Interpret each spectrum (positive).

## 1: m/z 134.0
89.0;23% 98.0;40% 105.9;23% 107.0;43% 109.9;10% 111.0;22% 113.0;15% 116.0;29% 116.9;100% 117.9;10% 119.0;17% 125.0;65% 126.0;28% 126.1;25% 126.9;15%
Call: Reads as inorganic or metal-containing ion. Confidence 0.80. It comes off at 61 s.

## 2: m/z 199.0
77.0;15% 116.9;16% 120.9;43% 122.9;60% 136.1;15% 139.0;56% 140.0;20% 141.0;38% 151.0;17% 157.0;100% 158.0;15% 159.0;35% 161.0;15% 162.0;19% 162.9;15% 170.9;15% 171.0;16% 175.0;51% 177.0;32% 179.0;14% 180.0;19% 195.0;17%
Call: Reads as inorganic or metal-containing ion. A better scan would help confirm this. Confidence 0.78. It comes off at 61 s.

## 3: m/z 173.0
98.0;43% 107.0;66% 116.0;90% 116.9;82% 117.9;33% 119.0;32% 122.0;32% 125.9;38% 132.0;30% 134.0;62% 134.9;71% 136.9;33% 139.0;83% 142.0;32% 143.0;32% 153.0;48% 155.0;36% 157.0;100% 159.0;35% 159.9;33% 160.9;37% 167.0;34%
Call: Reads as inorganic or metal-containing ion. A better scan would help confirm this. Confidence 0.78. It comes off at 65 s.

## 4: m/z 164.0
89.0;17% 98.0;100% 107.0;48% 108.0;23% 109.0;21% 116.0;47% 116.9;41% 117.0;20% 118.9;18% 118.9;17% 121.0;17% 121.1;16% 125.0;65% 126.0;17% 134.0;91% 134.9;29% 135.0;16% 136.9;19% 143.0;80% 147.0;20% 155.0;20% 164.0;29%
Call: Reads as inorganic or metal-containing ion. Confidence 0.80. It comes off at 65 s.

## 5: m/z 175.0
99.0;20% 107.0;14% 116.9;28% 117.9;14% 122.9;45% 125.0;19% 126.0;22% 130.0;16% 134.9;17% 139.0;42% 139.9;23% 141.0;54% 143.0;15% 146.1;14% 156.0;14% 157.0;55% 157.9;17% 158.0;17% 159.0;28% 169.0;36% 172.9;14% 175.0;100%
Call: Reads as inorganic or metal-containing ion. A better scan would help confirm this. Confidence 0.68. It comes off at 69 s.

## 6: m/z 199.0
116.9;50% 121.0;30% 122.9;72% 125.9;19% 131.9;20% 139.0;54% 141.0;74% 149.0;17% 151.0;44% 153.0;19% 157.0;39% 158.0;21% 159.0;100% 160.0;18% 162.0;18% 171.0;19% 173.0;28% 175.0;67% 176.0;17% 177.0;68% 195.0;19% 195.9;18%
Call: Reads as inorganic or metal-containing ion. Confidence 0.80. It comes off at 96 s.

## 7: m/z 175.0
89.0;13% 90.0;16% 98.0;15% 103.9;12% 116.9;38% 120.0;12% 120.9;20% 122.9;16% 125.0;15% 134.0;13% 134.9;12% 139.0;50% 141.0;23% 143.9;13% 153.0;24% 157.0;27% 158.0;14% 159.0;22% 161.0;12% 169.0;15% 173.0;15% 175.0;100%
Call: Reads as inorganic or metal-containing ion. A better scan would help confirm this. Confidence 0.75. It comes off at 101 s.

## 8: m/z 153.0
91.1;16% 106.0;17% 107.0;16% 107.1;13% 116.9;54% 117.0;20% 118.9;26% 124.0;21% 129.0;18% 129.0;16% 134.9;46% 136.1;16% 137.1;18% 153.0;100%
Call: Reads as inorganic or metal-containing ion. A better scan would help confirm this. Confidence 0.68. It comes off at 101 s.

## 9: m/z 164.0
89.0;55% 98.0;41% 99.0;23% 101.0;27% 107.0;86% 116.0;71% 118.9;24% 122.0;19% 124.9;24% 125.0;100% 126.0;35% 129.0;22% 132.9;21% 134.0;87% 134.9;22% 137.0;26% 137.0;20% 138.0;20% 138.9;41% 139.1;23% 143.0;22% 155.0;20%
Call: Reads as inorganic or metal-containing ion. Confidence 0.80. It comes off at 103 s.

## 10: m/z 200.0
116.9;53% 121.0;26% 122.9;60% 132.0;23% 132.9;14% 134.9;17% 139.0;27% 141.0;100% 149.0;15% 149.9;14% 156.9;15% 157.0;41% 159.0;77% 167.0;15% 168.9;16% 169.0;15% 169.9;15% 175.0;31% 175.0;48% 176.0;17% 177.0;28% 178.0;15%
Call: Reads as inorganic or metal-containing ion. A better scan would help confirm this. Confidence 0.76. It comes off at 113 s.

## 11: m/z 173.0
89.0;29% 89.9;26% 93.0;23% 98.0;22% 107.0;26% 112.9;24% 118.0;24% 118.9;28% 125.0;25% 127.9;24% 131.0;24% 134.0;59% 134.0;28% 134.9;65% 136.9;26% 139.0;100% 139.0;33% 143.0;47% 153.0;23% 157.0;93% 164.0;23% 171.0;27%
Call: Reads as inorganic or metal-containing ion. A better scan would help confirm this. Confidence 0.78. It comes off at 120 s.

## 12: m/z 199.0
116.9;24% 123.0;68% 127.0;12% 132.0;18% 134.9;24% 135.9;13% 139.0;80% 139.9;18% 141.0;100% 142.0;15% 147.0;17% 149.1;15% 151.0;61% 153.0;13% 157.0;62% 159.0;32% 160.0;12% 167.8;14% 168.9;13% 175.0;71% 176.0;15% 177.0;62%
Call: Reads as inorganic or metal-containing ion. A better scan would help confirm this. Confidence 0.51. It comes off at 127 s.

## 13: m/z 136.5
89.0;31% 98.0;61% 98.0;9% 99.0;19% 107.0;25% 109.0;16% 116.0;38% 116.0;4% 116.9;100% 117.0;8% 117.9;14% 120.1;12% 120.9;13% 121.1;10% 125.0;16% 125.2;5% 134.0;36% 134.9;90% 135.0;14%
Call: Reads as inorganic or metal-containing ion. A better scan would help confirm this. Confidence 0.77. It comes off at 132 s.

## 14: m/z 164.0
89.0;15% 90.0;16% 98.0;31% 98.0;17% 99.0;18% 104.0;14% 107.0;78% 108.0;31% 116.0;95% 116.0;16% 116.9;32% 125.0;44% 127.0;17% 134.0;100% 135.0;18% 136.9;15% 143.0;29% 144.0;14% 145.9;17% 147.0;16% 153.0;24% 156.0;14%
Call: Reads as inorganic or metal-containing ion. Confidence 0.80. It comes off at 132 s.

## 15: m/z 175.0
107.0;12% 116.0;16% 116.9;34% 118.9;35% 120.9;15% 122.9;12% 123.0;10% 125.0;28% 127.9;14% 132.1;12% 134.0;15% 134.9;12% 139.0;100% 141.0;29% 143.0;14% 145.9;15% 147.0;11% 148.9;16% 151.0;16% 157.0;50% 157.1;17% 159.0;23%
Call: Reads as inorganic or metal-containing ion. A better scan would help confirm this. Confidence 0.74. It comes off at 134 s.

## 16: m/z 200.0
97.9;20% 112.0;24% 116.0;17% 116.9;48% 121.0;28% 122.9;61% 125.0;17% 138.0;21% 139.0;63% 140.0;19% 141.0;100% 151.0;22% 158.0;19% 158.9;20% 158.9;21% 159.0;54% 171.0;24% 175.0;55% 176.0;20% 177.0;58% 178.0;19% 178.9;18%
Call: Reads as inorganic or metal-containing ion. A better scan would help confirm this. Confidence 0.75. It comes off at 140 s.

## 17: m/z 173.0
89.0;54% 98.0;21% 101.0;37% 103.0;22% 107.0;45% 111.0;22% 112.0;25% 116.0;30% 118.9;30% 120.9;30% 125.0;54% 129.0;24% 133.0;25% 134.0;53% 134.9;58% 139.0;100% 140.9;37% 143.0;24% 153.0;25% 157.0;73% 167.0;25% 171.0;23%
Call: Reads as inorganic or metal-containing ion. A better scan would help confirm this. Confidence 0.76. It comes off at 141 s.

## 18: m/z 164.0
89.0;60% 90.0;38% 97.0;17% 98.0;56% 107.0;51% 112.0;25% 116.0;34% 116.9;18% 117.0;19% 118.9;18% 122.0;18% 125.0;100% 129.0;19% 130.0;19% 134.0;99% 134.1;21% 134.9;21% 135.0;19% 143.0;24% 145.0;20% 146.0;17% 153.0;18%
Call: Reads as inorganic or metal-containing ion. A better scan would help confirm this. Confidence 0.69. It comes off at 168 s.

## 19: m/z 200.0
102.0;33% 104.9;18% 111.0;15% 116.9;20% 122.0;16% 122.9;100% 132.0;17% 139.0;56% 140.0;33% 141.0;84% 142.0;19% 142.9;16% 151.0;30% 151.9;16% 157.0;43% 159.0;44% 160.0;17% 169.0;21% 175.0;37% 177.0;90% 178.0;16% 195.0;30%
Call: Reads as inorganic or metal-containing ion. A better scan would help confirm this. Confidence 0.77. It comes off at 191 s.

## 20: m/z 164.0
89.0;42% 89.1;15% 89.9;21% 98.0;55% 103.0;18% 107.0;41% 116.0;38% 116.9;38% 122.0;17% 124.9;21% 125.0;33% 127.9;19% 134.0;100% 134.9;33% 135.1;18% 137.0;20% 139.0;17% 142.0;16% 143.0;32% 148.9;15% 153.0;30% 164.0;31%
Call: Reads as inorganic or metal-containing ion. A better scan would help confirm this. Confidence 0.71. It comes off at 205 s.

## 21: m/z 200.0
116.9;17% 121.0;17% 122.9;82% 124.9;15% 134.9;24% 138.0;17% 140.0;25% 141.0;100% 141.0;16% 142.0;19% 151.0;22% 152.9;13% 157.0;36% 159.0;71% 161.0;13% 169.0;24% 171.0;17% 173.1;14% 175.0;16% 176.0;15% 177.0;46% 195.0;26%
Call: Reads as inorganic or metal-containing ion. A better scan would help confirm this. Confidence 0.75. It comes off at 223 s.

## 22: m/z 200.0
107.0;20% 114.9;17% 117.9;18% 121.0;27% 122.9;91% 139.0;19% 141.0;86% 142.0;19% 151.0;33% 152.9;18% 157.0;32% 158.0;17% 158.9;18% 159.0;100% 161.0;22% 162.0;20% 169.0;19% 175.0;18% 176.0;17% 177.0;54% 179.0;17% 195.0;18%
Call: Reads as inorganic or metal-containing ion. A better scan would help confirm this. Confidence 0.70. It comes off at 263 s.

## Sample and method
Organism: Acropora yongei
Acquired on: maXis
Extract: 70% methanol
Method: C18 UPLC, positive ESI, maXis Q-TOF
Material: coral tissue extract
Title: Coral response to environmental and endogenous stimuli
